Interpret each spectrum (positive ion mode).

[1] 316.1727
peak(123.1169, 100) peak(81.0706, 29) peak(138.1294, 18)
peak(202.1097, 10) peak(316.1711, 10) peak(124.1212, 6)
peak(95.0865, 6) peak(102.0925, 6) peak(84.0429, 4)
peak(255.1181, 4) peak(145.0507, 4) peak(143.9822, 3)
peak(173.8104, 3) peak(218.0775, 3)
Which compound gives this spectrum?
By mass alone: 81.0706 C6H9+. Candidate ion formulas, none certain: C19H26NOS+, score 0.30. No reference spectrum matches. RT = 3.9 min

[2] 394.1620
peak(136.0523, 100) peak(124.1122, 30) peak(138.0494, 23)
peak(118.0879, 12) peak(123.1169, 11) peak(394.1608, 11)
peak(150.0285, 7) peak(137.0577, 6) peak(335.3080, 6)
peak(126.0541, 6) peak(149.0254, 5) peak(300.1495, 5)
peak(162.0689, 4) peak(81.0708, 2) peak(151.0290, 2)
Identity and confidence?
By mass alone: 124.1122 C8H14N+. Formula: undetermined. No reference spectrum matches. RT = 4.8 min

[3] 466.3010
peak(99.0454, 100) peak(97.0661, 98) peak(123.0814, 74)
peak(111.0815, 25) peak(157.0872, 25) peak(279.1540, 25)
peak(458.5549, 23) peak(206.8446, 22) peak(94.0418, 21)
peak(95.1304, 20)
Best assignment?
The ion is C22H44NO9+. A better scan would help confirm this. RT = 4.0 min

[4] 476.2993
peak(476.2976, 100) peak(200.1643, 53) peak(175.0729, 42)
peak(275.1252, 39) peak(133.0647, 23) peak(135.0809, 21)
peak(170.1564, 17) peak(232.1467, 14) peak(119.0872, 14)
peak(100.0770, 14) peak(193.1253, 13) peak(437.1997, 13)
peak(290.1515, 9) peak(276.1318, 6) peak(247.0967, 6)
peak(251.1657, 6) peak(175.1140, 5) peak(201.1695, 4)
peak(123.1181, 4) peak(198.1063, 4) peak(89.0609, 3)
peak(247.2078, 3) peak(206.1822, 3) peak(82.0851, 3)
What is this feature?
C25H43NNaO6+; most likely C25H43NO6 as [M+Na]+. No structure assigned. Another ion of the same compound would help confirm this. RT = 5.1 min.
Annotated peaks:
- 133.0647: C9H9O+
- 135.0809: C9H11O+
- 175.0729: C9H12NaO2+
- 200.1643: C11H22NO2+
- 232.1467: C15H20O2+•
- 247.0967: C14H15O4+
- 251.1657: C15H23O3+
- 275.1252: C14H20NaO4+
- 476.2976: precursor

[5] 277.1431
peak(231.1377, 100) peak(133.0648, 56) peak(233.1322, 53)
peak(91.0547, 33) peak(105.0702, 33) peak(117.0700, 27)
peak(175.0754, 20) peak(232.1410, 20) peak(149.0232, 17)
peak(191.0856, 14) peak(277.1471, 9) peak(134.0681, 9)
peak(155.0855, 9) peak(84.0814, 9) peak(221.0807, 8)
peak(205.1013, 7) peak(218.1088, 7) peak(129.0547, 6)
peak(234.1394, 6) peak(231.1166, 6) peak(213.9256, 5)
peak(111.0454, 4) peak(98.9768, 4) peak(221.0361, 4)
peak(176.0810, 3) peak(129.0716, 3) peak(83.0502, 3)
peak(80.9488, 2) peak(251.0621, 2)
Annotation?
Best ion formula, uncertain: C16H21O4+. The call may need more than this one scan. RT = 4.6 min.
Annotated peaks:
- 91.0547: C7H7+
- 105.0702: C8H9+
- 117.0700: C9H9+
- 129.0547: C6H9O3+
- 133.0648: C9H9O+
- 149.0232: C8H5O3+
- 155.0855: C12H11+
- 175.0754: C11H11O2+
- 191.0856: C15H11+
- 205.1013: C16H13+
- 221.0807: C12H13O4+
- 231.1377: C15H19O2+
- 277.1471: precursor

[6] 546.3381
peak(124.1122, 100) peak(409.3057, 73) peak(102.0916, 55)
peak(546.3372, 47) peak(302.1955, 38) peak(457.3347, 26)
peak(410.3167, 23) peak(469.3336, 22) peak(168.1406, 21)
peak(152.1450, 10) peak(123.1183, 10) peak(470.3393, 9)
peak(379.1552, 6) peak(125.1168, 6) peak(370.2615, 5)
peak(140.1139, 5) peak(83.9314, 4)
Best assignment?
By mass alone: 124.1122 C8H14N+, 102.0916 C5H12NO+. Formula: undetermined. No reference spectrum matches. RT = 4.3 min

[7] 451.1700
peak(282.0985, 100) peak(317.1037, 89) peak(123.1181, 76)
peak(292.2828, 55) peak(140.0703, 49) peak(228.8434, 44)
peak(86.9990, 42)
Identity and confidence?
Best ion formula, uncertain: C24H28NaO7+. Another ion of the same compound would help confirm this. RT = 5.1 min

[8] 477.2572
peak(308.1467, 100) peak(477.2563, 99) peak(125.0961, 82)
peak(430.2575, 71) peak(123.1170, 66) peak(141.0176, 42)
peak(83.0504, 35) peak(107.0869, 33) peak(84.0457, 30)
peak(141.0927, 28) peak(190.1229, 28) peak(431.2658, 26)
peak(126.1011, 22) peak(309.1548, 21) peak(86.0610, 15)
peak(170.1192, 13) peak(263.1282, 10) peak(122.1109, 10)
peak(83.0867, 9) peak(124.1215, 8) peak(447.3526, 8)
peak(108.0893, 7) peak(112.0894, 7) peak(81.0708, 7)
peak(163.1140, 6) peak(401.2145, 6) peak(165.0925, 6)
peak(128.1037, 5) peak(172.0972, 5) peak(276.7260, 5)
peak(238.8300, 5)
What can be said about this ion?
By mass alone: 172.0972 C8H14NO3+, 125.0961 C8H13O+. Formula: undetermined. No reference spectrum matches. RT = 5.2 min

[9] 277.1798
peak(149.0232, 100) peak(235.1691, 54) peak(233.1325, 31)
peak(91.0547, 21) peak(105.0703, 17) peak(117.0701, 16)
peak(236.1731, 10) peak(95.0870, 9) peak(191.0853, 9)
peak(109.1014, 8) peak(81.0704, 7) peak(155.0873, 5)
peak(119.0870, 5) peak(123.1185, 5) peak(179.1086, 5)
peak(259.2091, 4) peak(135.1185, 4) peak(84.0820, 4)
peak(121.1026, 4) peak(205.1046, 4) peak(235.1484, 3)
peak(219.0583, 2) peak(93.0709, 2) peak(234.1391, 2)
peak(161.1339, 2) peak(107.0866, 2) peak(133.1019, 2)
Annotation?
Mass differences fit C2H2O to 235.1691. By mass alone: 117.0701 C9H9+, 109.1014 C8H13+, 105.0703 C8H9+, 91.0547 C7H7+, 81.0704 C6H9+. Commonly read as 91.0547 (benzyl or tropylium), though other structures fit. Formula: undetermined. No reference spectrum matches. RT = 5.4 min

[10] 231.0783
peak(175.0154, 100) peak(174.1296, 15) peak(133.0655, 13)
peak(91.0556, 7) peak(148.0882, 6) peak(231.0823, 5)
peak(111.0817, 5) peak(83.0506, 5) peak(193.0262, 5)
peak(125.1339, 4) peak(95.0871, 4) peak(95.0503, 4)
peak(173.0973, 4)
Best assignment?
Mass differences fit C4H8 to 175.0154. Candidate ion formulas, none certain: C10H16O4P+, score 0.34. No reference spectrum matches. RT = 4.0 min

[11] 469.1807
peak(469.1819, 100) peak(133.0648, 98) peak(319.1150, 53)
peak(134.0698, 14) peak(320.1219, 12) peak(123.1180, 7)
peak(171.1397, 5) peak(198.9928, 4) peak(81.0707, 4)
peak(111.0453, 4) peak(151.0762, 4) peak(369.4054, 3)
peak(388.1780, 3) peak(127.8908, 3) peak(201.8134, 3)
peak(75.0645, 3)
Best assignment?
Best ion formula, uncertain: C24H30NaO8+. RT = 4.6 min.
Annotated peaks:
- 133.0648: C9H9O+
- 319.1150: C15H20NaO6+
- 469.1819: precursor

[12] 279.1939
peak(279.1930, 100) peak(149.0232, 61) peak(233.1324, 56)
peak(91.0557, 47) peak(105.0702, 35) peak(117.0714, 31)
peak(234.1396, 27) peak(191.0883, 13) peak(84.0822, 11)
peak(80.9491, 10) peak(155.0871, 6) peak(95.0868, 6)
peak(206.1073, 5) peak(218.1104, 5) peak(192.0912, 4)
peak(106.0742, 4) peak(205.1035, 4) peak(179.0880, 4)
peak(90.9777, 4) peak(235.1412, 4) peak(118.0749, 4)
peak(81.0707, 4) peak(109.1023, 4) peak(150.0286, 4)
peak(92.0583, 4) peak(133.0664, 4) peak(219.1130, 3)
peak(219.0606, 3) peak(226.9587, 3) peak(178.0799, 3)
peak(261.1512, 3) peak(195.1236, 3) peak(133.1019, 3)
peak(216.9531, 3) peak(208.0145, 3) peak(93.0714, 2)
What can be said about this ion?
By mass alone: 105.0702 C8H9+, 81.0707 C6H9+. Formula: undetermined. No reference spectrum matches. RT = 4.6 min

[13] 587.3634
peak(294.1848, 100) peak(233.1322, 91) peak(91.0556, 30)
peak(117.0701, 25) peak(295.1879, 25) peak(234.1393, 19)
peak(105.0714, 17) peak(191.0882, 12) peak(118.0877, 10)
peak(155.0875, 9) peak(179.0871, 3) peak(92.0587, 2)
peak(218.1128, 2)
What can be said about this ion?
Likely Amitriptylinoxide, C[N+](C)([O-])CCC=C1c2ccccc2CCc2ccccc21 (C20H23NO, [2M+H]+). Class: Dibenzocycloheptenes. Another ion of the same compound would help confirm this. RT = 3.9 min.
Annotated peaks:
- 117.0701: C9H9+
- 233.1322: C18H17+ from *CCC=C1c2ccccc2CCc2ccccc21
- 294.1848: C20H24NO+

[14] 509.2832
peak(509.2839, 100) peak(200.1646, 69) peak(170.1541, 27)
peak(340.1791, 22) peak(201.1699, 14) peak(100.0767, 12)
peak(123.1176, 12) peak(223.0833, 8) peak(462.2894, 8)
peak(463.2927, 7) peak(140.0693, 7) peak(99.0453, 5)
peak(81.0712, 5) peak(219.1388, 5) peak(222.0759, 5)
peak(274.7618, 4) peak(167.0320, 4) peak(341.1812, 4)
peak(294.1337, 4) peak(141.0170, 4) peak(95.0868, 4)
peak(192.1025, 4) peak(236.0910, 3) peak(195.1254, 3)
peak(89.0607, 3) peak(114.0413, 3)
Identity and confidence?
By mass alone: 170.1541 C10H20NO+. Formula: undetermined. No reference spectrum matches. RT = 5.0 min

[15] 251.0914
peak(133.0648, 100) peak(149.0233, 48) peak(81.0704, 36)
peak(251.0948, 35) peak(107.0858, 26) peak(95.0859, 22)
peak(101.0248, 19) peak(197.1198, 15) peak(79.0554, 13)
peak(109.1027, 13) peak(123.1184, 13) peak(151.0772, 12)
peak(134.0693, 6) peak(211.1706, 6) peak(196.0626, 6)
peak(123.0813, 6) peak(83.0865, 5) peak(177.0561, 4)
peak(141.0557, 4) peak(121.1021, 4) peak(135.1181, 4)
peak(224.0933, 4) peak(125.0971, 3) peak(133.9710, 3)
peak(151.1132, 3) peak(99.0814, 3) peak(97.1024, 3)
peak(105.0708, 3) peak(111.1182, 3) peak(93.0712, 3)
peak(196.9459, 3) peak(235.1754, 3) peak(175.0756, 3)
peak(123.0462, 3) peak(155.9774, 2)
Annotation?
C13H15O5+; most likely C13H14O5 as [M+H]+. No structure assigned. RT = 5.1 min.
Annotated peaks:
- 81.0704: C6H9+
- 83.0865: C6H11+
- 95.0859: C7H11+
- 107.0858: C8H11+
- 121.1021: C9H13+
- 123.0813: C8H11O+
- 133.0648: C9H9O+
- 141.0557: C7H9O3+
- 149.0233: C8H5O3+
- 251.0948: precursor

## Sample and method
Organism: Homo sapiens
Instrument: Q Exactive
Preparation in this study: Swabs with prewashed 50% ethanol, data dependent MS/MS on a Q Exactive.
Material: skin or object surface swab
Extract: 50% ethanol swab
Dataset: MS Group 4 Person 4.1 through 4.4
